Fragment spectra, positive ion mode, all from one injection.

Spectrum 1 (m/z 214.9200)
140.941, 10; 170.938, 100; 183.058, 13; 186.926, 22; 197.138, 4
Likely inorganic or metal-containing ion. A better scan would help confirm this. tR 95 s.

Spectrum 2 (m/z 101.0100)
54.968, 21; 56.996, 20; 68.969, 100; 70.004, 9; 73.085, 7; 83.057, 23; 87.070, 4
Likely inorganic or metal-containing ion. A better scan would help confirm this. tR 96 s.

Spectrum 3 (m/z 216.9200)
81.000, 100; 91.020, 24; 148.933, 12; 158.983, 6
Likely inorganic or metal-containing ion. A better scan would help confirm this. tR 102 s.

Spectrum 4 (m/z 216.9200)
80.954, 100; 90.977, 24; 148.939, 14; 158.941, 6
Likely inorganic or metal-containing ion. tR 103 s.

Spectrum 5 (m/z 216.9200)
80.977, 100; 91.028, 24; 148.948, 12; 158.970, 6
Likely inorganic or metal-containing ion. tR 103 s.

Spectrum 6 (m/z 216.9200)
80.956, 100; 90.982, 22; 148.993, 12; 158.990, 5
Likely inorganic or metal-containing ion. A better scan would help confirm this. tR 104 s.

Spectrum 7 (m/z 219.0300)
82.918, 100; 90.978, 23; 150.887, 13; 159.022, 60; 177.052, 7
Likely inorganic or metal-containing ion. A better scan would help confirm this. tR 106 s.

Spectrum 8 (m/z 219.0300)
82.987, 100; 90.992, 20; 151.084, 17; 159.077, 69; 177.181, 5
Likely inorganic or metal-containing ion. A better scan would help confirm this. tR 106 s.

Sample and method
Organism: Homo sapiens
Instrument: LTQ Orbitrap Velos (Thermo Scientific)
Run details: material: maternal plasma
Title: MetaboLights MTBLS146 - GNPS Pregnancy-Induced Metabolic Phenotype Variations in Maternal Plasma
